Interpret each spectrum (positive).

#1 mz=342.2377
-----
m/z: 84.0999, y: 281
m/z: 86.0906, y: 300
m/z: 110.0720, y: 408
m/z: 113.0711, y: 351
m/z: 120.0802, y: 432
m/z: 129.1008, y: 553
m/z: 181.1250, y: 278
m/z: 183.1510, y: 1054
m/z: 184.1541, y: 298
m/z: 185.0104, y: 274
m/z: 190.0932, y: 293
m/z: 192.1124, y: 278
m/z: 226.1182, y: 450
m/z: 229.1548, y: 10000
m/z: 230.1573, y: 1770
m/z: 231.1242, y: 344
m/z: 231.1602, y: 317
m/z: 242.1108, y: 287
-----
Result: Likely diprotin A, CCC(C)C(N)C(=O)N1CCCC1C(=O)NC(C(=O)O)C(C)CC or a close isomer (C17H31N3O4, [M+H]+). Elutes at 197 s.
Annotated peaks: 120.0802 = C8H10N+; 129.1008 = C6H13N2O+; 226.1182 = C10H16N3O3+; 229.1548 = C11H21N2O3+
Structure candidates for C17H31N3O4 [M+H]+, most likely first: 0.37 diprotin A, CCC(C)C(N)C(=O)N1CCCC1C(=O)NC(C(=O)O)C(C)CC; 0.06 Ile-Pro-Leu, CCC(C)C(N)C(=O)N1CCCC1C(=O)NC(CC(C)C)C(=O)O; 0.05 Leu-Pro-Ile, CCC(C)C(NC(=O)C1CCCN1C(=O)C(N)CC(C)C)C(=O)O; 0.52 not listed

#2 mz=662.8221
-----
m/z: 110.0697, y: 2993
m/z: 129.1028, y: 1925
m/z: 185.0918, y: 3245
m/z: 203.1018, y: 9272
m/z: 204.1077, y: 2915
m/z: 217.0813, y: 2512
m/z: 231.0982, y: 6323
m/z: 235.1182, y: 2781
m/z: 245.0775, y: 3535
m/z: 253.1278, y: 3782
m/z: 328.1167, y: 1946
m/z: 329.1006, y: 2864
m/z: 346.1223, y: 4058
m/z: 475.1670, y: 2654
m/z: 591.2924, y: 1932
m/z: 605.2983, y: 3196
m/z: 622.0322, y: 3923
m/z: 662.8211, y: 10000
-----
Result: Low-mass fragments fit 129.1028 C6H13N2O+. Elutes at 198 s.

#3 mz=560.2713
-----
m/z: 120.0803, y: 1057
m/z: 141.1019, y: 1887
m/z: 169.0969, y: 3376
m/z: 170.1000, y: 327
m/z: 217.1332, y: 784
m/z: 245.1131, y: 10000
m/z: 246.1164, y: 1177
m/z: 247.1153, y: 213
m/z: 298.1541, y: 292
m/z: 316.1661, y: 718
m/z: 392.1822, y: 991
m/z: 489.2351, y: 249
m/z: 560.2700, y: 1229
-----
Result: Likely CC(N)C(=O)N1CCCC1C(=O)NC(Cc1ccccc1)C(=O)N1CCCC1C(=O)NC(CCC(=O)O)C(=O)O or a close isomer (C27H37N5O8, [M+H]+). Class: Polypeptides. Elutes at 198 s.
Annotated peaks: 120.0803 = C8H10N+; 141.1019 = C7H13N2O+; 169.0969 = C8H13N2O2+; 217.1332 = C13H17N2O+; 245.1131 = C10H17N2O5+; 560.2700 = precursor
Structure candidates for C27H37N5O8 [M+H]+, most likely first: 0.78 CC(N)C(=O)N1CCCC1C(=O)NC(Cc1ccccc1)C(=O)N1CCCC1C(=O)NC(CCC(=O)O)C(=O)O; 0.22 not listed

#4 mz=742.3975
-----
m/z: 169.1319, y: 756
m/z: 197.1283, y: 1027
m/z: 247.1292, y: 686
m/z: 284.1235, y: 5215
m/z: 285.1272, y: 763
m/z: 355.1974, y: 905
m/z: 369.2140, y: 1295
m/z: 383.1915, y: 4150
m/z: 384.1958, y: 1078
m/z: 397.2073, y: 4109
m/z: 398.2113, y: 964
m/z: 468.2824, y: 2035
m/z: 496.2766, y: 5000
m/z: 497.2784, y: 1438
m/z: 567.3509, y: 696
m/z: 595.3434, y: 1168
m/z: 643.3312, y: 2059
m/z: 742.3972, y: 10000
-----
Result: [M+H]+ of C33H55N7O12; a weak lead is CCC(C)C(NC(=O)C(CCC(=O)O)NC(=O)CNC(=O)C1CCCN1C(=O)C(N)C(C)C)C(=O)NC(C(=O)NC(CCC(=O)O)C(=O)O)C(C)C or something close to it. Elutes at 199 s.
Annotated peaks: 169.1319 = C9H17N2O+; 197.1283 = C10H17N2O2+; 643.3312 = C28H47N6O11+ loss of C5H9NO; 742.3972 = precursor
Structure candidates for C33H55N7O12 [M+H]+, most likely first: 0.62 CCC(C)C(NC(=O)C(CCC(=O)O)NC(=O)CNC(=O)C1CCCN1C(=O)C(N)C(C)C)C(=O)NC(C(=O)NC(CCC(=O)O)C(=O)O)C(C)C; 0.03 CC(C)CC(NC(=O)C(CCC(=O)O)NC(=O)CNC(=O)C1CCCN1C(=O)C(N)C(C)C)C(=O)NC(C(=O)NC(CCC(=O)O)C(=O)O)C(C)C (in silico); 0.35 not listed

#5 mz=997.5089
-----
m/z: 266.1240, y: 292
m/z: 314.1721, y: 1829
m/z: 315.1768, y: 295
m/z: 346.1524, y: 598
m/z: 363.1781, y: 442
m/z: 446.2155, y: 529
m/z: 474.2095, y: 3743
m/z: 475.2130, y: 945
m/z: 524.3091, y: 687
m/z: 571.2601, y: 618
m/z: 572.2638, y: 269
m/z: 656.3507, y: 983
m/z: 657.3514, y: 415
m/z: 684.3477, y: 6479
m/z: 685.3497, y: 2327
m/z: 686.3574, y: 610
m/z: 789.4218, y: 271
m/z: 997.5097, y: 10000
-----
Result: C46H69N12O13+; most likely C46H68N12O13 as [M+H]+. No structure assigned. Elutes at 201 s.
Structure candidates for C46H68N12O13 [M+H]+, most likely first: 0.08 CC(C)CC(NC(=O)C1CCCN1C(=O)C(CCC(N)=O)NC(=O)C(Cc1cnc[nH]1)NC(=O)C1CCCN1C(=O)C1CCC(=O)N1)C(=O)N1CCCC1C(=O)N1CCCC1C(=O)NC(C(=O)O)C(C)O (in silico); 0.03 CCC(C)C(NC(=O)C1CCCN1C(=O)C(CCC(N)=O)NC(=O)C(Cc1cnc[nH]1)NC(=O)C1CCCN1C(=O)C1CCC(=O)N1)C(=O)N1CCCC1C(=O)N1CCCC1C(=O)NC(C(=O)O)C(C)O (in silico); 0.89 not listed

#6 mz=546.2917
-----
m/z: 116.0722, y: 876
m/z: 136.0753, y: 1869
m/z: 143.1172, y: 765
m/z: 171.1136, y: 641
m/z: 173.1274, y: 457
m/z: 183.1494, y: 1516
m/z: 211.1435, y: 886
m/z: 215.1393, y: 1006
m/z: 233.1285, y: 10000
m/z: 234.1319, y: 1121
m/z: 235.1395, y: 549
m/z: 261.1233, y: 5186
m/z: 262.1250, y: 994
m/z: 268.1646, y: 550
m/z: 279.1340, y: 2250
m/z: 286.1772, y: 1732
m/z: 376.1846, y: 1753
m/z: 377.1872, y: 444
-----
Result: [M+H]+ of C27H39N5O7; a weak lead is CC(N)C(=O)NC(C(=O)N1CCCC1C(=O)NC(Cc1ccc(O)cc1)C(=O)N1CCCC1C(=O)O)C(C)C or something close to it. Class: Polypeptides. Elutes at 202 s.
Annotated peaks: 136.0753 = C8H10NO+; 143.1172 = C7H15N2O+; 173.1274 = C8H17N2O2+; 183.1494 = C10H19N2O+; 211.1435 = C11H19N2O2+; 215.1393 = C10H19N2O3+; 233.1285 = C13H17N2O2+; 235.1395 = C8H19N4O4+; 261.1233 = C14H17N2O3+; 268.1646 = C13H22N3O3+; 279.1340 = C14H19N2O4+; 376.1846 = C19H26N3O5+
Structure candidates for C27H39N5O7 [M+H]+, most likely first: 0.62 CC(N)C(=O)NC(C(=O)N1CCCC1C(=O)NC(Cc1ccc(O)cc1)C(=O)N1CCCC1C(=O)O)C(C)C; 0.38 not listed

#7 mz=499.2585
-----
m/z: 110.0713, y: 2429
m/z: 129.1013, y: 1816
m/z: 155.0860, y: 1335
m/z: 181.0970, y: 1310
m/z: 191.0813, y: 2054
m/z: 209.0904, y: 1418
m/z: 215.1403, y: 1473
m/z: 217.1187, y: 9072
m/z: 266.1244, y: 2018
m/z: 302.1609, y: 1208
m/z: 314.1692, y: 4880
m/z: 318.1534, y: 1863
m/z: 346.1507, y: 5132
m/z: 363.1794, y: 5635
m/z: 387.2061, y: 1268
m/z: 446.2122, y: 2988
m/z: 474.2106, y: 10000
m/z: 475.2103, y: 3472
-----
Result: Low-mass fragments fit 155.0860 C12H11+. Elutes at 202 s.

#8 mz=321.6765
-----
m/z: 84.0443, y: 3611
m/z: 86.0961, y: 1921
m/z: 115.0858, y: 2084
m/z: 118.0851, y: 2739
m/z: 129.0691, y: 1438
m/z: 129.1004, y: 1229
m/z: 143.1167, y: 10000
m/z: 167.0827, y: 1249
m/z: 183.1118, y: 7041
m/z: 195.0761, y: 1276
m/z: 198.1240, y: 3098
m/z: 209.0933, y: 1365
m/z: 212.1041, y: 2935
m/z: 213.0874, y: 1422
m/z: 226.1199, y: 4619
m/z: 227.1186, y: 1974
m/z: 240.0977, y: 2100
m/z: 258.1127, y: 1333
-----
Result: Low-mass fragments fit 118.0851 C5H12NO2+, 115.0858 C5H11N2O+, 86.0961 C5H12N+, 84.0443 C4H6NO+. Elutes at 204 s.

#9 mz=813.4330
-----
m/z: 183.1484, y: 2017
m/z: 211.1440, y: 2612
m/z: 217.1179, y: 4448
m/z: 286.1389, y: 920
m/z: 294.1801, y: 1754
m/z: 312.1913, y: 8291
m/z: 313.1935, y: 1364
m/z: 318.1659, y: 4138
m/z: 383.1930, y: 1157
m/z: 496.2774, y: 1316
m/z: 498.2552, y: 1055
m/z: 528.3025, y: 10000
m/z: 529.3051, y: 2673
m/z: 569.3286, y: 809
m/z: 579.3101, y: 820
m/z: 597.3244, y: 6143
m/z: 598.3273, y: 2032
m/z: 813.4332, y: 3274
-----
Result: C36H61N8O13+; most likely C36H60N8O13 as [M+H]+. No structure assigned. Elutes at 204 s.
Annotated peaks: 183.1484 = C10H19N2O+; 211.1440 = C11H19N2O2+; 294.1801 = C15H24N3O3+; 813.4332 = precursor

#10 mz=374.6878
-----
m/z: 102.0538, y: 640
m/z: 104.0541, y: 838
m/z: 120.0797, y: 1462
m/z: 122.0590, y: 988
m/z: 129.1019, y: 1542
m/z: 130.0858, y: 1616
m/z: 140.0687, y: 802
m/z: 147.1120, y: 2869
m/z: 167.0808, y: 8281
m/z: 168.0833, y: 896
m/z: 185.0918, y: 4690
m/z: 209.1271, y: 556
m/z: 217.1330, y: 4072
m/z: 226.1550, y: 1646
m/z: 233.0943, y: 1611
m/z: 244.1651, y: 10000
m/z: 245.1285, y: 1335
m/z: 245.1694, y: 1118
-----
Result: Low-mass fragments fit 102.0538 C4H8NO2+. Elutes at 205 s.

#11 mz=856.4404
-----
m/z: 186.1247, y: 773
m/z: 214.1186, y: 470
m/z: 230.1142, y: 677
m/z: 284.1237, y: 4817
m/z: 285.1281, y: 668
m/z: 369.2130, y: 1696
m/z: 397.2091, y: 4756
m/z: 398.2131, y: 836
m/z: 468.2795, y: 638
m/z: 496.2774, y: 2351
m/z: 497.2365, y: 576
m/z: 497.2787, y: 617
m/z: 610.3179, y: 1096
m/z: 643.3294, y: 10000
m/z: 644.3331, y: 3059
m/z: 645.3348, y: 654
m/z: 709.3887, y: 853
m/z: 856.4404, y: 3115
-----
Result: C37H62N9O14+; most likely C37H61N9O14 as [M+H]+. No structure assigned. Class: Carboxylic acids and derivatives. Elutes at 209 s.
Annotated peaks: 214.1186 = C9H16N3O3+; 856.4404 = precursor
Structure candidates for C37H61N9O14 [M+H]+, most likely first: 0.07 CCC(C)C(NC(=O)C(CCC(=O)O)NC(=O)CNC(=O)C1CCCN1C(=O)C(NC(=O)C(N)CC(N)=O)C(C)C)C(=O)NC(C(=O)NC(CCC(=O)O)C(=O)O)C(C)C (in silico); 0.04 CC(C)CC(NC(=O)C(CCC(=O)O)NC(=O)CNC(=O)C1CCCN1C(=O)C(NC(=O)C(N)CC(N)=O)C(C)C)C(=O)NC(C(=O)NC(CCC(=O)O)C(=O)O)C(C)C (in silico); 0.89 not listed

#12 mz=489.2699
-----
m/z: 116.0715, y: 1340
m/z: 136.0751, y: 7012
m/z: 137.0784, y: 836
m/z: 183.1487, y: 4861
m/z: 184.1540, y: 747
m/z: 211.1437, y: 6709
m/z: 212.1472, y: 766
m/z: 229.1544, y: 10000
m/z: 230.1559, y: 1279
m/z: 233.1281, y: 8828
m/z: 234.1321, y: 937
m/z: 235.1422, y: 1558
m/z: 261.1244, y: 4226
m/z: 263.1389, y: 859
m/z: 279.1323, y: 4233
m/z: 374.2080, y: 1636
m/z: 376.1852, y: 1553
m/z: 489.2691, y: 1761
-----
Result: [M+H]+ of C25H36N4O6; a weak lead is CC(C)CC(N)C(=O)N1CCCC1C(=O)NC(Cc1ccc(O)cc1)C(=O)N1CCCC1C(=O)O or something close to it. Class: Polypeptides. Elutes at 215 s.
Annotated peaks: 136.0751 = C8H10NO+; 183.1487 = C10H19N2O+; 211.1437 = C11H19N2O2+; 229.1544 = C11H21N2O3+; 233.1281 = C13H17N2O2+; 235.1422 = C13H19N2O2+; 263.1389 = C14H19N2O3+; 279.1323 = C14H19N2O4+; 376.1852 = C19H26N3O5+; 489.2691 = precursor
Structure candidates for C25H36N4O6 [M+H]+, most likely first: 0.34 CC(C)CC(N)C(=O)N1CCCC1C(=O)NC(Cc1ccc(O)cc1)C(=O)N1CCCC1C(=O)O; 0.06 CCC(C)C(N)C(=O)N1CCCC1C(=O)NC(Cc1ccc(O)cc1)C(=O)N1CCCC1C(=O)O (in silico); 0.60 not listed

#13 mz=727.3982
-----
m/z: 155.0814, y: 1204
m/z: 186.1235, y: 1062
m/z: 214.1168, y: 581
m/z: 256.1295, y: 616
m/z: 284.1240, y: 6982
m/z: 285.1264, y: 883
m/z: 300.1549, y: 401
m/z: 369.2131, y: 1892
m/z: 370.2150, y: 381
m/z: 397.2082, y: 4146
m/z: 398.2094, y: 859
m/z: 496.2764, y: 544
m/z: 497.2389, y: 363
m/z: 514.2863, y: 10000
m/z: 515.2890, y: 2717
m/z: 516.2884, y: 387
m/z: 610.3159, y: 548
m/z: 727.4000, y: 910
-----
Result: Tentative composition C32H55N8O11+. Elutes at 218 s.
Annotated peaks: 155.0814 = C7H11N2O2+; 186.1235 = C8H16N3O2+; 214.1168 = C9H16N3O3+; 727.4000 = precursor

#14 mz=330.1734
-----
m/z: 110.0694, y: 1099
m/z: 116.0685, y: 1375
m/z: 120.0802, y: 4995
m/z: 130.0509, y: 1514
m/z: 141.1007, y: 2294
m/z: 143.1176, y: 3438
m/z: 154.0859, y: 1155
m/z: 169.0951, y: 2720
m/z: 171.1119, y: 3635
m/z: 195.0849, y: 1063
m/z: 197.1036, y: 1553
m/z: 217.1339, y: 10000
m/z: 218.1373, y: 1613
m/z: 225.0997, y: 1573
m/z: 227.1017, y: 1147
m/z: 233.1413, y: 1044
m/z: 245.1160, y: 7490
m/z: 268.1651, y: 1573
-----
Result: Low-mass fragments fit 120.0802 C8H10N+. Elutes at 220 s.

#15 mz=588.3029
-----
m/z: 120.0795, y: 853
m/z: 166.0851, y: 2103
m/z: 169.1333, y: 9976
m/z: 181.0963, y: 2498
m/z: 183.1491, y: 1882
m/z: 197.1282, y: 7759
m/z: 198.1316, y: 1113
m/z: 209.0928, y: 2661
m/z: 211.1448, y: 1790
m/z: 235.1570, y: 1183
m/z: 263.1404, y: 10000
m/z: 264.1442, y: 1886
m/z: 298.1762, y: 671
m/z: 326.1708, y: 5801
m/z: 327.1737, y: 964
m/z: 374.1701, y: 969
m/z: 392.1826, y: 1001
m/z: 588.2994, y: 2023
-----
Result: Likely CC(C)C(NC(=O)C1CCCN1)C(=O)NC(CCC(=O)O)C(=O)N1CCCC1C(=O)NC(Cc1ccccc1)C(=O)O or a close isomer (C29H41N5O8, [M+H]+). Class: Polypeptides. Elutes at 225 s.
Annotated peaks: 120.0795 = C8H10N+; 166.0851 = C9H12NO2+; 169.1333 = C9H17N2O+; 181.0963 = C9H13N2O2+; 183.1491 = C10H19N2O+; 197.1282 = C10H17N2O2+; 209.0928 = C10H13N2O3+; 211.1448 = C11H19N2O2+; 374.1701 = C19H24N3O5+; 588.2994 = precursor
Structure candidates for C29H41N5O8 [M+H]+, most likely first: 0.79 CC(C)C(NC(=O)C1CCCN1)C(=O)NC(CCC(=O)O)C(=O)N1CCCC1C(=O)NC(Cc1ccccc1)C(=O)O; 0.21 not listed

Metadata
Sample origin: Staphylococcus aureus
Instrument: impact
This injection: method: positive polarity, MS2; medium: RPMI + 10% LB; time: 3.5 h; strain: TCH1516
Title: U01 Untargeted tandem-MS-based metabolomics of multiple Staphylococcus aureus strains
